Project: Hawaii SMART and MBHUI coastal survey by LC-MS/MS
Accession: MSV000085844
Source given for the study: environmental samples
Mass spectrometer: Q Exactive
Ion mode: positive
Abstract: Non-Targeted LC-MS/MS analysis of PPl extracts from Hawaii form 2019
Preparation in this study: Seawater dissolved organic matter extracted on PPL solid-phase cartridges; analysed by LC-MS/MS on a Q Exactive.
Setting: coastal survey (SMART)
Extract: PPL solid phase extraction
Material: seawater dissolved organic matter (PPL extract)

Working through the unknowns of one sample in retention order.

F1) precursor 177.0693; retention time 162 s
strong (>30%): 160.043 [C6H10NO2S+ (NH3 lost)] 106.033 [C3H8NOS+ (C3H5NO lost)]
medium (5-30%): 177.067 136.073
weak (<5%): 149.071 131.086 160.075 159.065 149.060 101.060
Best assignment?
Ion C6H13N2O2S+, likely [M+H]+ of C6H12N2O2S; structure open. (p = 0.75)

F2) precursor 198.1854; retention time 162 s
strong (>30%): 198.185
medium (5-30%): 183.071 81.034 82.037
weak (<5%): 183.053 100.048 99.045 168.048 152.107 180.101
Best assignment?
Best ion formula, uncertain: C12H24NO+. This spectrum alone may not be enough to confirm it.

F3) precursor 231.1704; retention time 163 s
strong (>30%): 132.102 [C6H14NO2+ (C5H9NO lost)] 86.097 [C5H12N+] 231.172 [precursor] 185.165 [C10H21N2O+ (CH2O2 lost)]
medium (5-30%): 213.159 109.101 [C8H13+] 83.086 [C6H11+] 100.112 [C6H14N+] 81.071 [C6H9+] 107.086 [C8H11+]
Annotation?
Ion C11H23N2O3+, likely [M+H]+ of C11H22N2O3; structure open. This scan alone may not settle the call. (p = 0.76).
Chance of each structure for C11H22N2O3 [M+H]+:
2-(5-aminopentanoylamino)-4-methylpentanoic acid, CC(C)CC(NC(=O)CCCCN)C(=O)O: 0.15
something else: 0.85

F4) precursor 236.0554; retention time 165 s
strong (>30%): 208.061 [C10H10NO4+ (CO lost)] 236.056 [precursor] 91.055 [C7H7+]
medium (5-30%): 163.136 162.055 [C9H8NO2+ (C2H2O3 lost)] 218.154 144.102 148.112 190.050 [C10H8NO3+ (CH2O2 lost)] 177.152
Best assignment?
Ion C11H10NO5+, likely [M+H]+ of C11H9NO5; structure open. (p = 0.75)

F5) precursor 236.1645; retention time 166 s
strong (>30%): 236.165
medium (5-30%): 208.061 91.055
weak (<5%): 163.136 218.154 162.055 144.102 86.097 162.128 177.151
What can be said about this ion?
Ion C14H22NO2+, likely [M+H]+ of C14H21NO2; structure open.

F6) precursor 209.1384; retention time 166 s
strong (>30%): 103.076 [C5H11O2+ (piece *CCOCCOC)] 89.060 [C4H9O2+]
medium (5-30%): 133.086 [C6H13O3+ (C3H8O2 lost)] 163.075 120.045 121.065 [C8H9O+ (CH12O4 lost)] 149.060 135.080 191.083 191.119
Identity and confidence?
[M+H]+ of C9H20O5, probably COCCOCCOCCOCCO. (p = 0.76).
Chance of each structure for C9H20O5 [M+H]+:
COCCOCCOCCOCCO: 0.76
something else: 0.24

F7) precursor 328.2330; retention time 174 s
strong (>30%): 103.039 [C4H7O3+]
medium (5-30%): 89.060 [C4H9O2+] 283.175 [C12H27O7+ (C2H7N lost)] 103.076 [C5H11O2+] 265.128 133.086 [C6H13O3+] 87.045 [C4H7O2+] 147.065 [C6H11O4+] 163.097 [C7H15O4+] 235.118
Identity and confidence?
Ion C14H34NO7+, likely [M+NH4]+ of C14H30O7; structure open. (p = 0.89)

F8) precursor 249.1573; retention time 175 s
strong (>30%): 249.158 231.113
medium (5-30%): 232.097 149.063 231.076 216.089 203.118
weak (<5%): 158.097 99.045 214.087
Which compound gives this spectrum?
Composition C12H22N2NaO2+; not identified further. Another ion of the same compound would help confirm this.

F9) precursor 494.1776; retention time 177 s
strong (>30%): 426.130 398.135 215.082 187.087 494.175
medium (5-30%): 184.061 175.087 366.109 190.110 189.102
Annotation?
Reads as calcium adduct ion (CaC18H34N2O11+). (p = 0.54)

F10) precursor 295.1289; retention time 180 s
strong (>30%): 150.078 120.081 [C8H10N+ phenylalanine immonium] 166.086 [C9H12NO2+ (piece *NC(Cc1ccccc1)C(=O)O)]
medium (5-30%): 84.045 [C4H6NO+] 136.076 [C8H10NO+] 218.081 [C12H12NO3+ (C2H7NO2 lost)] 295.127 [precursor] 236.092 [C12H14NO4+ (C2H5NO lost)] 86.097 [C5H12N+] 186.091 [C12H12NO+]
What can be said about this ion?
[M+H]+ of C14H18N2O5, probably Glutamylphenylalanine, NC(CCC(=O)NC(Cc1ccccc1)C(=O)O)C(=O)O. (p = 0.77).
Chance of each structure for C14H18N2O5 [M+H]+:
Glutamylphenylalanine, NC(CCC(=O)NC(Cc1ccccc1)C(=O)O)C(=O)O: 0.77
something else: 0.23

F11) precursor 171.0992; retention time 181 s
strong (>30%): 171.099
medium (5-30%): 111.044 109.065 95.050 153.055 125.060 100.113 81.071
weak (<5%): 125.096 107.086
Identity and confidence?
Low-mass fragments fit 125.060 C7H9O2+, 111.044 C6H7O2+, 95.050 C6H7O+.

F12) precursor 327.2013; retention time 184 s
strong (>30%): 89.060 [C4H9O2+] 133.086 [C6H13O3+]
medium (5-30%): 327.198 [precursor] 310.128 177.112 [C8H17O4+] 309.144 263.090 175.076 [C11H11O2+] 245.081 291.089
Best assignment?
Tentatively heptaethylene glycol, OCCOCCOCCOCCOCCOCCOCCO or a related isomer (C14H30O8, [M+H]+). (p = 0.68).
Chance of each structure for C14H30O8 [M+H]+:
heptaethylene glycol, OCCOCCOCCOCCOCCOCCOCCO: 0.13
something else: 0.87

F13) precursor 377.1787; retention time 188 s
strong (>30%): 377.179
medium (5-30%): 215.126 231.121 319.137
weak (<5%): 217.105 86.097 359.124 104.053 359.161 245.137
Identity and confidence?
Precursor loses C6H10O4 to 231.121, C6H10O5 to 215.126. Low-mass fragments fit 86.097 C5H12N+. Possible markers: 86.097 (leucine or isoleucine immonium).

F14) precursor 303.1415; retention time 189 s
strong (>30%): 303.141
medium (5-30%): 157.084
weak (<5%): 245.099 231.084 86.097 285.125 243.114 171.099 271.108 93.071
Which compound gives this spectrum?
Precursor loses C6H10O4 to 157.084. Low-mass fragments fit 86.097 C5H12N+.

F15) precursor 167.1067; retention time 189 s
strong (>30%): 85.065 [C5H9O+ (C5H6O lost)] 84.960 125.096 [C8H13O+ (C2H2O lost)]
medium (5-30%): 107.086 [C8H11+ (C2H4O2 lost)] 167.106 [precursor] 149.096 [C10H13O+ (H2O lost)] 102.971 121.101 [C9H13+ (CH2O2 lost)] 93.070 [C7H9+ (C3H6O2 lost)] 120.981
What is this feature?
Ion C10H15O2+, likely [M+H]+ of C10H14O2; structure open. (p = 0.88)

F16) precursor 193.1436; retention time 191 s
strong (>30%): 117.055 117.091 [C6H13O2+ (C3H8O2 lost)]
medium (5-30%): 103.076 [C5H11O2+ (C4H10O2 lost)] 103.039 [C4H7O3+ (C5H14O lost)] 147.081 105.070 [C8H9+ (CH12O4 lost)] 109.102 [C8H13+ (CH8O4 lost)] 133.101 133.066 119.086
Which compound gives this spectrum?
Ion C9H21O4+, likely [M+H]+ of C9H20O4; structure open. (p = 0.94)

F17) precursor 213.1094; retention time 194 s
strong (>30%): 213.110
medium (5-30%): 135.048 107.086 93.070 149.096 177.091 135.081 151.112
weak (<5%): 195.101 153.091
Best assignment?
No annotation.

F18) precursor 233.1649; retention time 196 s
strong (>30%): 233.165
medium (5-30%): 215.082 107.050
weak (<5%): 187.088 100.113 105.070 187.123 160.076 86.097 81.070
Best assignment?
Precursor loses C2H6O to 187.123. Low-mass fragments fit 160.076 C10H10NO+, 107.050 C7H7O+, 105.070 C8H9+, 100.113 C6H14N+, 86.097 C5H12N+, 81.070 C6H9+. Possible markers: 86.097 (leucine or isoleucine immonium).

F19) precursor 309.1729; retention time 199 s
strong (>30%): 309.173 [precursor] 135.048 [C5H11O2S+] 113.060 [C6H9O2+]
medium (5-30%): 161.063 [C7H13O2S+] 131.070 [C6H11O3+] 117.091 [C6H13O2+]
weak (<5%): 75.027 [C3H7S+] 291.132 231.114 277.119
Which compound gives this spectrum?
Best ion formula, uncertain: C14H29O5S+. (p = 0.59)

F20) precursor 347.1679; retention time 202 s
strong (>30%): 347.167 [precursor]
medium (5-30%): 215.125 [C9H20NaO4+]
weak (<5%): 201.110 [C8H18NaO4+] 315.133 86.097 329.112 289.125 329.149 120.081 275.111 [C10H20NaO7+ (C4H8O lost)]
Annotation?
Best ion formula, uncertain: C14H28NaO8+. Another ion of the same compound would help confirm this. (p = 0.73)

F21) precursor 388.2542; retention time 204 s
strong (>30%): 89.060 [C4H9O2+ (piece *CCOCCO)] 133.086 [C6H13O3+ (piece *CCOCCOCCO)]
medium (5-30%): 371.228 [C16H35O9+ (NH3 lost)] 177.112 [C8H17O4+ (piece *CCOCCOCCOCCO)] 87.045 [C4H7O2+]
weak (<5%): 353.123 283.175 335.112 327.202 221.138
Annotation?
[M+NH4]+ of C16H34O9, probably Octaethylene glycol, OCCOCCOCCOCCOCCOCCOCCOCCO. (p = 0.89).
Chance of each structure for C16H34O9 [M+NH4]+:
Octaethylene glycol, OCCOCCOCCOCCOCCOCCOCCOCCO: 0.89
something else: 0.11

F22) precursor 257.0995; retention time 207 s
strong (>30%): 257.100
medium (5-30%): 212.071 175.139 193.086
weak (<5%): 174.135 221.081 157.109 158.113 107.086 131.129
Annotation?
Low-mass fragments fit 157.109 C6H13N4O+, 131.129 C5H15N4+, 107.086 C8H11+.

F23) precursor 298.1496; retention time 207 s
strong (>30%): 117.055 [C5H9O3+]
medium (5-30%): 236.092 103.076 [C5H11O2+] 103.039 [C4H7O3+] 162.055 [C9H8NO2+] 218.081 223.118 [C9H19O6+ (C2H5NO2 lost)]
weak (<5%): 200.071 87.045 [C4H7O2+] 161.081 [C7H13O4+]
Best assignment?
[M+NH4]+ of C11H20O8; best candidate, uncertain: COC(=O)COCCOCCOCCOCC(=O)O. Class: Carboxylic acids and derivatives. (p = 0.54).
Chance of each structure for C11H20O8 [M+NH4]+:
COC(=O)COCCOCCOCCOCC(=O)O: 0.54
something else: 0.46

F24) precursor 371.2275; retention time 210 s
strong (>30%): 89.060 [C4H9O2+] 133.086 [C6H13O3+]
medium (5-30%): 177.113 [C8H17O4+] 86.097 87.045 [C4H7O2+]
weak (<5%): 289.108 84.045 109.065 209.093 201.092
What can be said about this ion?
[M+H]+ of C16H34O9; best candidate, uncertain: Octaethylene glycol, OCCOCCOCCOCCOCCOCCOCCOCCO. (p = 0.64).
Chance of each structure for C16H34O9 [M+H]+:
Octaethylene glycol, OCCOCCOCCOCCOCCOCCOCCOCCO: 0.64
something else: 0.36

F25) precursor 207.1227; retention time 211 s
strong (>30%): 131.070 [C6H11O3+ (C3H8O2 lost)] 103.076 [C5H11O2+]
medium (5-30%): 161.096 147.080 119.086 99.044 [C5H7O2+] 117.091 [C6H13O2+ (C3H6O3 lost)] 189.053 105.070 [C8H9+] 189.105
Annotation?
Best ion formula, uncertain: C9H19O5+. (p = 0.79).
Chance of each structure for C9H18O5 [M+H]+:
2-(2-hydroxypropoxy)propyl 2-hydroxypropanoate, CC(O)COC(C)COC(=O)C(C)O: 0.13
CC(O)COCC(C)OC(=O)C(C)O (in silico): 0.05
something else: 0.82

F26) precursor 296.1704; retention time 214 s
strong (>30%): 103.039 [C4H7O3+] 162.103 89.060 [C4H9O2+] 87.045 [C4H7O2+]
medium (5-30%): 131.070 [C6H11O3+] 279.144 [C12H23O7+ (NH3 lost)] 133.086 [C6H13O3+] 175.097 [C8H15O4+] 147.065 [C6H11O4+] 177.113 [C8H17O4+]
Annotation?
[M+NH4]+ of C12H22O7; best candidate, uncertain: 1,4,7,10,13,16-hexaoxacyclooctadecan-2-one, O=C1COCCOCCOCCOCCOCCO1. (p = 0.66).
Chance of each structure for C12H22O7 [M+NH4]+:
1,4,7,10,13,16-hexaoxacyclooctadecan-2-one, O=C1COCCOCCOCCOCCOCCO1: 0.66
something else: 0.34

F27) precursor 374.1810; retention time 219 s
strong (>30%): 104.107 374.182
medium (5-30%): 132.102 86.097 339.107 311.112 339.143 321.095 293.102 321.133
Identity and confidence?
Low-mass fragments fit 132.102 C6H14NO2+, 104.107 C5H14NO+, 86.097 C5H12N+. Possible markers: 104.107 (choline), 86.097 (leucine or isoleucine immonium). Ranked ion formulas (unconfirmed): C17H28NO8+ (58% of fragment height).

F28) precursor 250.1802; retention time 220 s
strong (>30%): 250.180 [precursor] 91.055 [C7H7+]
medium (5-30%): 158.118 [C8H16NO2+ (C7H8 lost)]
weak (<5%): 232.097 233.046 232.133 121.084 120.081 204.101 232.061
Annotation?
Ion C15H24NO2+, likely [M]+ of C15H24NO2; structure open. (p = 0.89).
Chance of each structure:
C[N+](C)(CCCCCC(=O)O)Cc1ccccc1 as [M]+ (in silico): 0.21
8-(benzylamino)octanoic acid, O=C(O)CCCCCCCNCc1ccccc1 as [M+H]+: 0.03
something else: 0.76

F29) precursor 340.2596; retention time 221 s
strong (>30%): 322.249 [C18H32N3O2+ (H2O lost)] 340.259 [precursor] 209.165 [C12H21N2O+]
medium (5-30%): 114.092 [C6H12NO+] 96.081 [C6H10N+] 227.175 [C12H23N2O2+] 113.108 [C6H13N2+] 226.191 [C12H24N3O+]
Identity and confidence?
[M+H]+ of C18H33N3O3, probably O=C1CCCCCNC(=O)CCCCCNC(=O)CCCCCN1. (p = 0.75).
Chance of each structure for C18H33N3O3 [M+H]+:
O=C1CCCCCNC(=O)CCCCCNC(=O)CCCCCN1: 0.75
something else: 0.25

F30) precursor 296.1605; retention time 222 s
strong (>30%): 296.160 [precursor] 103.039 [C4H7O3+]
medium (5-30%): 162.103 [C9H12N3+] 89.060 87.045 [C4H7O2+] 131.070 [C6H11O3+] 279.145 278.210 133.086 278.140
Annotation?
Best ion formula, uncertain: C14H22N3O4+. This spectrum alone may not be enough to confirm it. (p = 0.59).
Chance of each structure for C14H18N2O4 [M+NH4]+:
tyrosyl-proline, NC(Cc1ccc(O)cc1)C(=O)N1CCCC1C(=O)O: 0.08
prolyltyrosine, O=C(O)C(Cc1ccc(O)cc1)NC(=O)C1CCCN1: 0.03
something else: 0.89
